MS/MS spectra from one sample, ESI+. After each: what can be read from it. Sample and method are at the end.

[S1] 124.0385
strong (>30%): 124.039 [precursor]
weak (<5%): 78.034 [C5H4N+ loss of CH2O2] 80.050 [C5H6N+ loss of CO2] 113.946 122.076
Annotation: [M+H]+ of C6H5NO2; best candidate, uncertain: nicotinic acid, O=C(O)c1cccnc1. Class: Pyridines and derivatives. Estimated probability 0.66. Retention 10.1 min.
Candidates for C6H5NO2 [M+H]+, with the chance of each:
nicotinic acid, O=C(O)c1cccnc1 (66%)
Isonicotinic acid, O=C(O)c1ccncc1 (9%)
Picolinic acid, O=C(O)c1ccccn1 (3%)
something else (22%)

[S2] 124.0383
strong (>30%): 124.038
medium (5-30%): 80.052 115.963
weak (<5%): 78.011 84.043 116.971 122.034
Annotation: Tentative composition C6H6NO2+. This scan alone may not settle the call. Retention 10.1 min.

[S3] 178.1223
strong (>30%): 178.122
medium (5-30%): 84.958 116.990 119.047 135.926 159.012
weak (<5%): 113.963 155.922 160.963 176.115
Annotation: The ion is C11H16NO+. This scan alone may not settle the call. Retention 10.1 min.

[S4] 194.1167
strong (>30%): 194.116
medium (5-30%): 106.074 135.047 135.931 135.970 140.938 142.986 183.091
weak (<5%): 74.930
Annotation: Tentative composition C11H16NO2+. Retention 10.1 min.

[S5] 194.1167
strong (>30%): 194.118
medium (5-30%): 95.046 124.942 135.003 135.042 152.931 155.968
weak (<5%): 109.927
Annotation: Tentative composition C11H16NO2+. This scan alone may not settle the call. Retention 10.1 min.

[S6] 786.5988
strong (>30%): 184.073 [C5H15NO4P+] 786.602 [precursor]
medium (5-30%): 185.075
Annotation: Tentative composition C44H85NO8P+. Class: Glycerophospholipids. Estimated probability 0.89. Retention 10.2 min.

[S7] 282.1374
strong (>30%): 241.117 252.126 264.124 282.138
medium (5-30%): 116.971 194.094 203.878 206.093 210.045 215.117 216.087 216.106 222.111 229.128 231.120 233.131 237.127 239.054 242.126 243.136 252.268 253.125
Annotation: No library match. No confident formula. Neutral losses: CH2O to 252.126. Retention 10.2 min.

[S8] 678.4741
strong (>30%): 184.072 [C5H15NO4P+] 678.472 [precursor]
medium (5-30%): 185.075
Annotation: Likely formula C35H68NO9P ([M+H]+, ion C35H69NO9P+). Class: Glycerophospholipids. Estimated probability 0.76. Retention 10.3 min.

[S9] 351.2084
strong (>30%): 239.081 [C14H11N2O2+ loss of C8H16] 351.207 [precursor]
medium (5-30%): 238.073 240.084 251.083 [C15H11N2O2+ loss of C7H16] 252.091
weak (<5%): 145.106 191.010 193.103 223.084 225.076 235.082 249.898 265.103 275.168 294.143 295.195 313.205 323.166 329.253 331.210 349.252
Annotation: Likely formula C22H26N2O2 ([M+H]+, ion C22H27N2O2+). This scan alone may not settle the call. Estimated probability 0.75. Retention 10.3 min.

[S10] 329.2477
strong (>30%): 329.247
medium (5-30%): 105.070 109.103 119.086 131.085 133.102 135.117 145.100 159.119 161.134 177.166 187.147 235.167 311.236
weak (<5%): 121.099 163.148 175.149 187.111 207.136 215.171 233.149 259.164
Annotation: The ion is C22H33O2+. Retention 10.3 min.

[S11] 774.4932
strong (>30%): 277.178 [C17H25O3+] 615.461 616.471 [C34H67NO6P+ loss of C6H6O5] 774.494 [precursor]
medium (5-30%): 122.109 137.059 [C8H9O2+] 147.116 [C11H15+] 161.130 184.078 249.181 295.194 308.297 320.220 [C19H30NO3+] 339.287 [C21H39O3+] 351.215 [C20H31O5+] 617.480 [C38H65O6+ loss of C2H8NO5P] 633.480 634.476 [C34H69NO7P+ loss of C6H4O4] 756.491 772.466
weak (<5%): 265.252 [C18H33O+] 757.468 [C40H70O11P+ loss of NH3]
Annotation: Tentative composition C40H73NO11P+. Estimated probability 0.53. Retention 10.3 min.

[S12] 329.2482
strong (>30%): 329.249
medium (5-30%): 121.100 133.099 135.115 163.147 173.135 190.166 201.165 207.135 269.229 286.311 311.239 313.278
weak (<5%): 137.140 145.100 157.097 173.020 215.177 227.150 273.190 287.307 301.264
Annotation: The ion is C22H33O2+. Retention 10.3 min.

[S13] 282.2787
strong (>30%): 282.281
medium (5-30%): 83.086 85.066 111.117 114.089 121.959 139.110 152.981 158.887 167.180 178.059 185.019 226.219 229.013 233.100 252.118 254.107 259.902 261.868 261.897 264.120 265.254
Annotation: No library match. No confident formula. Neutral losses: NH3 to 265.254. Retention 10.3 min.

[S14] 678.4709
strong (>30%): 184.072 [C5H15NO4P+] 678.468 [precursor]
medium (5-30%): 185.073 353.259
weak (<5%): 135.003 186.080 492.393 547.065
Annotation: Tentative composition C35H69NO9P+. Class: Glycerophospholipids. Estimated probability 0.59. Retention 10.3 min.

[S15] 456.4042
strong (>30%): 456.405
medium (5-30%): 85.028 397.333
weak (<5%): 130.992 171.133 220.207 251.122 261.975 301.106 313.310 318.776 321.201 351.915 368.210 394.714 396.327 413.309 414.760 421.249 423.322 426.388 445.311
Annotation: The ion is C27H54NO4+. Retention 10.3 min.

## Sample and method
Organism or sample type: Mus musculus
Instrument: maXis
Preparation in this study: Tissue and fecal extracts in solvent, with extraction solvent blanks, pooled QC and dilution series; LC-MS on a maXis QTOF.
Study: CalTech murine model autism study
